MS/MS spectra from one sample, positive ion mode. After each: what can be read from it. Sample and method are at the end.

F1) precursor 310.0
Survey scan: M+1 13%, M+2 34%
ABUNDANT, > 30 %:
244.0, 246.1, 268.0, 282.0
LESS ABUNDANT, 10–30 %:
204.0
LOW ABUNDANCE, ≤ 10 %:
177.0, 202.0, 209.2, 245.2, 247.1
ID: Reads as inorganic or metal-containing ion. A better scan would help confirm this. Confidence 0.78. Retention 5.7 min. CE 35.

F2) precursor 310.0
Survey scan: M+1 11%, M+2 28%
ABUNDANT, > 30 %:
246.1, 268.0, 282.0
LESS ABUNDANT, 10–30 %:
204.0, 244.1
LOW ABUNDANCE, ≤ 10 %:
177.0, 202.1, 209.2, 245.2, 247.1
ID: Reads as inorganic or metal-containing ion. A better scan would help confirm this. Confidence 0.78. Retention 5.7 min. CE 35.

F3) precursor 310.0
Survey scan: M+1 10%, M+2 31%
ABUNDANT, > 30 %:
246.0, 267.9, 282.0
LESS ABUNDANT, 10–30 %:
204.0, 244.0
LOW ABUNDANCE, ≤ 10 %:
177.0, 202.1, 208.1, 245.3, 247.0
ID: Reads as inorganic or metal-containing ion. A better scan would help confirm this. Confidence 0.78. Retention 5.7 min. CE 35.

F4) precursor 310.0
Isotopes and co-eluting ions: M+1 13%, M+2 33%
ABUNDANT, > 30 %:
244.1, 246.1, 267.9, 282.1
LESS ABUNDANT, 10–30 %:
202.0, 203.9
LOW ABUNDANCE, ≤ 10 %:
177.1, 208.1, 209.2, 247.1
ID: Reads as inorganic or metal-containing ion. A better scan would help confirm this. Confidence 0.78. Retention 5.8 min. CE 35.

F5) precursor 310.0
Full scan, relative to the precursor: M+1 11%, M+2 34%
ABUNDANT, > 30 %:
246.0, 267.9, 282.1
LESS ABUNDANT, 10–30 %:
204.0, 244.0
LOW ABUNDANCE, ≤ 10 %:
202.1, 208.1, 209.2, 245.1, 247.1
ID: Reads as inorganic or metal-containing ion. A better scan would help confirm this. Confidence 0.78. Retention 5.8 min. CE 35.

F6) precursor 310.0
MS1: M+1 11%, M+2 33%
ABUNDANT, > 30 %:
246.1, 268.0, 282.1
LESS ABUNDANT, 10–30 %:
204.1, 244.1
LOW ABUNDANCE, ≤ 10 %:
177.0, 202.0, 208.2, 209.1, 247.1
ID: Reads as inorganic or metal-containing ion. A better scan would help confirm this. Confidence 0.78. Retention 5.8 min. CE 35.

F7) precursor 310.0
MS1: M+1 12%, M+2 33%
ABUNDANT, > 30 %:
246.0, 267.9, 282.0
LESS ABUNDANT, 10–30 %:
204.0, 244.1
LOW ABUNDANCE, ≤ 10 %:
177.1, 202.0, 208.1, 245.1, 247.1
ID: Reads as inorganic or metal-containing ion. A better scan would help confirm this. Confidence 0.78. Retention 5.8 min. CE 35.

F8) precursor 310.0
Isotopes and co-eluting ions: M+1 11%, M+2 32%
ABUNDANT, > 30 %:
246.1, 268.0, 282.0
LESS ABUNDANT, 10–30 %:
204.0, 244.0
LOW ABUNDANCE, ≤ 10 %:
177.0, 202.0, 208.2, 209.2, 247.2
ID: Reads as inorganic or metal-containing ion. A better scan would help confirm this. Confidence 0.78. Retention 5.9 min. CE 35.

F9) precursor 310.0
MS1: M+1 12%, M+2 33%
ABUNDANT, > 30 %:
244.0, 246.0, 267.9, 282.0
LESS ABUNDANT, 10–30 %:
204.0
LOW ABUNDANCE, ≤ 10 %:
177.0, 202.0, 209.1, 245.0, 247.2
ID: Reads as inorganic or metal-containing ion. A better scan would help confirm this. Confidence 0.78. Retention 5.9 min. CE 35.

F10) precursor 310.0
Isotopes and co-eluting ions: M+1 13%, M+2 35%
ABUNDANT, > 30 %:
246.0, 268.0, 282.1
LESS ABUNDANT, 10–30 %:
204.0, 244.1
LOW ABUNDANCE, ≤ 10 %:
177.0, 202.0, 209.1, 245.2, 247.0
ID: Reads as inorganic or metal-containing ion. A better scan would help confirm this. Confidence 0.78. Retention 5.9 min. CE 35.

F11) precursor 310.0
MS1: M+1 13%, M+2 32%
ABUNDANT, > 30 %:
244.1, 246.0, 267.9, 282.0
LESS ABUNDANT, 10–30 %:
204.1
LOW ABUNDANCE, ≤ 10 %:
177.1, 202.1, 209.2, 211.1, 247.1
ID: Reads as inorganic or metal-containing ion. A better scan would help confirm this. Confidence 0.78. Retention 6.0 min. CE 35.

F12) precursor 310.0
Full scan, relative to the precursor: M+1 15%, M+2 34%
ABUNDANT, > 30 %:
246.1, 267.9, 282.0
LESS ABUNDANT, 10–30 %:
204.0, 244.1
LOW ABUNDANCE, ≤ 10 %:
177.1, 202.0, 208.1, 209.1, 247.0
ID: Reads as inorganic or metal-containing ion. A better scan would help confirm this. Confidence 0.78. Retention 6.0 min. CE 35.

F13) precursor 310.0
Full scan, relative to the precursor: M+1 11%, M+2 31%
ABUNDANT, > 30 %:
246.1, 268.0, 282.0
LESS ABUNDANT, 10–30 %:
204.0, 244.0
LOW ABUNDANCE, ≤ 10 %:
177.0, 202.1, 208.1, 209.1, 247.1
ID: Reads as inorganic or metal-containing ion. A better scan would help confirm this. Confidence 0.78. Retention 6.0 min. CE 35.

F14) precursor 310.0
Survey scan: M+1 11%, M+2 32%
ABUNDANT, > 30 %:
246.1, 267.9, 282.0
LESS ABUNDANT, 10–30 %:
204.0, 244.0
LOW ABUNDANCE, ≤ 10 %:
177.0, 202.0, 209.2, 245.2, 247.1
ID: Reads as inorganic or metal-containing ion. A better scan would help confirm this. Confidence 0.78. Retention 6.0 min. CE 35.

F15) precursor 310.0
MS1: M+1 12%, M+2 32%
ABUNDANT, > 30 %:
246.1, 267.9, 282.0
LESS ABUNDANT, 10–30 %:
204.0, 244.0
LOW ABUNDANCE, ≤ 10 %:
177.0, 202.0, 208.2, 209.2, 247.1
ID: Reads as inorganic or metal-containing ion. A better scan would help confirm this. Confidence 0.78. Retention 6.1 min. CE 35.

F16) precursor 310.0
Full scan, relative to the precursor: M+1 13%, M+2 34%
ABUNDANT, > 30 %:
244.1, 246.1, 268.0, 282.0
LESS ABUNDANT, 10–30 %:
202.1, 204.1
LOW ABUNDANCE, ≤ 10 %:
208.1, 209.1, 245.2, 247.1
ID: Reads as inorganic or metal-containing ion. A better scan would help confirm this. Confidence 0.78. Retention 6.1 min. CE 35.

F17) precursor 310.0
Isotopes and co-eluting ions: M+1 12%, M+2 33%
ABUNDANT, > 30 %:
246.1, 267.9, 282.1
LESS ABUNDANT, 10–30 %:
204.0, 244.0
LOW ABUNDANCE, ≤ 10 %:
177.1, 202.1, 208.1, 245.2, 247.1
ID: Reads as inorganic or metal-containing ion. A better scan would help confirm this. Confidence 0.78. Retention 6.2 min. CE 35.

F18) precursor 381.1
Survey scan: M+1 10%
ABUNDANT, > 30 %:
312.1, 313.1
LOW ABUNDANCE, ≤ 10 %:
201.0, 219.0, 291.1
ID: Reads as inorganic or metal-containing ion. A better scan would help confirm this. Confidence 0.78. Retention 6.4 min. CE 35.

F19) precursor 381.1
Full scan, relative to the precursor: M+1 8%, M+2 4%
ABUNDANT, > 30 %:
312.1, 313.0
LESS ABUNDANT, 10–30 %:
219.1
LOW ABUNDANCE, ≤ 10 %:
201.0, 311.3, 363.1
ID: Reads as inorganic or metal-containing ion. A better scan would help confirm this. Confidence 0.78. Retention 6.4 min. CE 35.

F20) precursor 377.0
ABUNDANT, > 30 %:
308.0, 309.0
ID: Reads as inorganic or metal-containing ion. A better scan would help confirm this. Confidence 0.78. Retention 7.5 min. CE 35.

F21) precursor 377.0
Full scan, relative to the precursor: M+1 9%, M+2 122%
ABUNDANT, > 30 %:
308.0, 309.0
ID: Reads as inorganic or metal-containing ion. A better scan would help confirm this. Confidence 0.78. Retention 7.6 min. CE 35.

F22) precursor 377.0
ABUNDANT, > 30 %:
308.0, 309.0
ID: Reads as inorganic or metal-containing ion. A better scan would help confirm this. Confidence 0.78. Retention 7.6 min. CE 35.

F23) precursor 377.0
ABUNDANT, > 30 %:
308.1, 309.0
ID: Reads as inorganic or metal-containing ion. A better scan would help confirm this. Confidence 0.78. Retention 7.6 min. CE 35.

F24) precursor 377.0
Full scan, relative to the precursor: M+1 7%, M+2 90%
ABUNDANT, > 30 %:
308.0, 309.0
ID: Reads as inorganic or metal-containing ion. A better scan would help confirm this. Confidence 0.78. Retention 7.8 min. CE 35.

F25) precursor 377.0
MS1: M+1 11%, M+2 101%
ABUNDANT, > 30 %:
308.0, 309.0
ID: Reads as inorganic or metal-containing ion. A better scan would help confirm this. Confidence 0.78. Retention 8.3 min. CE 35.

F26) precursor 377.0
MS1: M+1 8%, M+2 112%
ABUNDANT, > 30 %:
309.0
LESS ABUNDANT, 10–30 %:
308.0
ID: Reads as inorganic or metal-containing ion. A better scan would help confirm this. Confidence 0.78. Retention 8.3 min. CE 35.

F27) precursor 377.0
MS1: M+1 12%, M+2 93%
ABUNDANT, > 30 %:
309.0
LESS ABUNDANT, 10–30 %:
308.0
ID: Reads as inorganic or metal-containing ion. A better scan would help confirm this. Confidence 0.78. Retention 8.4 min. CE 35.

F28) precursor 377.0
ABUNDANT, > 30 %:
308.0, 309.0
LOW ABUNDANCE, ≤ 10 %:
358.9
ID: Reads as inorganic or metal-containing ion. A better scan would help confirm this. Confidence 0.78. Retention 8.4 min. CE 35.

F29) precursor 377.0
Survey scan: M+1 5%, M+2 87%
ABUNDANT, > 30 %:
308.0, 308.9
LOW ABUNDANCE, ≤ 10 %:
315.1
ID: Reads as inorganic or metal-containing ion. A better scan would help confirm this. Confidence 0.78. Retention 8.4 min. CE 35.

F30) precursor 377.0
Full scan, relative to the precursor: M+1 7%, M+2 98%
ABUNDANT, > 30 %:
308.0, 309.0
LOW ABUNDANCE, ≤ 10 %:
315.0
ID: Reads as inorganic or metal-containing ion. A better scan would help confirm this. Confidence 0.78. Retention 8.5 min. CE 35.

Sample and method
The study covers: Solanum lycopersicum, Solanum peruvianum, Solanum pennellii, Solanum galapagense
MS platform: LTQ-FT (Thermo Fisher Scientific)
This injection: organism: Solanum peruvianum; tissue: fruit; cultivar: LA0372
Study: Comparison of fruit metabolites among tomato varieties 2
